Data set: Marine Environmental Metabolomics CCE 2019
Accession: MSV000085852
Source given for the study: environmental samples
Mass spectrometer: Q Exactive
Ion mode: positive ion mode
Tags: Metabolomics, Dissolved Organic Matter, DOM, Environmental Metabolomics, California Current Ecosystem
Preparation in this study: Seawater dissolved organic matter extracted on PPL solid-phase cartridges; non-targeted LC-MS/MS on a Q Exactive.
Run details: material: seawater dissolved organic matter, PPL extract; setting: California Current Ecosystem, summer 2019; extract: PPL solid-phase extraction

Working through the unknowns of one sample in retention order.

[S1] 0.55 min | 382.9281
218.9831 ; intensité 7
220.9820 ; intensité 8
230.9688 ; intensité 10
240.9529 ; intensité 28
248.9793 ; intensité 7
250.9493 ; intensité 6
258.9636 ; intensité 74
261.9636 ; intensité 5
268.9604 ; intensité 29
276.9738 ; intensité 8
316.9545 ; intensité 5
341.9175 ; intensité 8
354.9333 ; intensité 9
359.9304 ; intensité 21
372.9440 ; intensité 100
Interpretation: Reads as inorganic or metal-containing ion. Confidence 0.80.

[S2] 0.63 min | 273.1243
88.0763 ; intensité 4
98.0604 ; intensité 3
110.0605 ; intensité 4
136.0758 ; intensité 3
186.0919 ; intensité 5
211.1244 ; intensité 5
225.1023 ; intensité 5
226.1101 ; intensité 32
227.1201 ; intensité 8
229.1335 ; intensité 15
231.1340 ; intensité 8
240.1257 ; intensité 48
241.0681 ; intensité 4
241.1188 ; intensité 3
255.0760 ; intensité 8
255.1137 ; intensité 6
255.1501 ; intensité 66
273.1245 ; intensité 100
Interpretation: Losses from the precursor: CH2O2 to 227.1201. Fragments with one fitting formula: 110.0605 C6H8NO+, 88.0763 C4H10NO+. No confident formula. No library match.

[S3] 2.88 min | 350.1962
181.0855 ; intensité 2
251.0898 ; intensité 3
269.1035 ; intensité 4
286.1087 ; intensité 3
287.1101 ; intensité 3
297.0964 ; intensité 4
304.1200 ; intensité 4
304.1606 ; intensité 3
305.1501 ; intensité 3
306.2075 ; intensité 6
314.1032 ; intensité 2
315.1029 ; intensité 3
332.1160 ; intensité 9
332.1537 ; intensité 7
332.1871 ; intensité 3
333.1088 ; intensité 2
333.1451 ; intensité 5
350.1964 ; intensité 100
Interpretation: Reads as metal adduct ion. Confidence 0.60.

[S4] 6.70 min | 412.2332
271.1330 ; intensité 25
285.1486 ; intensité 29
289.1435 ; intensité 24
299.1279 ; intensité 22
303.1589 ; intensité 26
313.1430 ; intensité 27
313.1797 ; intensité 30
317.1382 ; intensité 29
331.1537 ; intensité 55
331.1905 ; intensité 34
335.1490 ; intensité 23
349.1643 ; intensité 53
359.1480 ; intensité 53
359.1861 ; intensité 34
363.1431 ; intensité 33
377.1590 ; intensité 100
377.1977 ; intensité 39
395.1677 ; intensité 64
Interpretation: Ion C21H34NO7+, likely [M+NH4]+ of C21H30O7; structure open.

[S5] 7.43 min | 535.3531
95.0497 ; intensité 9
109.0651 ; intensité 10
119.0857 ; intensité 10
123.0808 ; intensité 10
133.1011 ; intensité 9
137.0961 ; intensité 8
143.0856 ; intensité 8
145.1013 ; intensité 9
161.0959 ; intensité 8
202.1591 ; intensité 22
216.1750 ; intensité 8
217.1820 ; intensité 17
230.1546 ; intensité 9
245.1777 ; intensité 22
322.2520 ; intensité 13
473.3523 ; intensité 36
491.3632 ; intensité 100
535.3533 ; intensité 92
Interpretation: Fragments with one fitting formula: 143.0856 C11H11+, 123.0808 C8H11O+, 119.0857 C9H11+, 109.0651 C7H9O+, 95.0497 C6H7O+. No confident formula. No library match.

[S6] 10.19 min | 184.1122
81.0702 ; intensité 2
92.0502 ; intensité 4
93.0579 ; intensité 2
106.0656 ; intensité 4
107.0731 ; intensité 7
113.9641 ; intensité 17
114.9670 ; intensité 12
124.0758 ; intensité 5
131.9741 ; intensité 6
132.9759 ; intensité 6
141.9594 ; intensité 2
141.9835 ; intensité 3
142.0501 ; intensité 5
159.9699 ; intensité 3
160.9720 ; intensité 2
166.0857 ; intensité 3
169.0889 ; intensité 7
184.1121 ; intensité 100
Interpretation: Best ion formula, uncertain: C13H14N+. This spectrum alone may not be enough to confirm it.

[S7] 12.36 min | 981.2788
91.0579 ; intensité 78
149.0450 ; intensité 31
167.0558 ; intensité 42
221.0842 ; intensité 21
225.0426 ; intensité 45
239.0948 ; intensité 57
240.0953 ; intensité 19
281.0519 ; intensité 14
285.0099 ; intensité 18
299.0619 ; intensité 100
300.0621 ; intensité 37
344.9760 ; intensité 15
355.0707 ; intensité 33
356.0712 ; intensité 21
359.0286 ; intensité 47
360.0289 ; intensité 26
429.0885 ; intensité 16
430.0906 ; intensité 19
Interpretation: Fragments with one fitting formula: 149.0450 C5H9O5+. No confident formula. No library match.
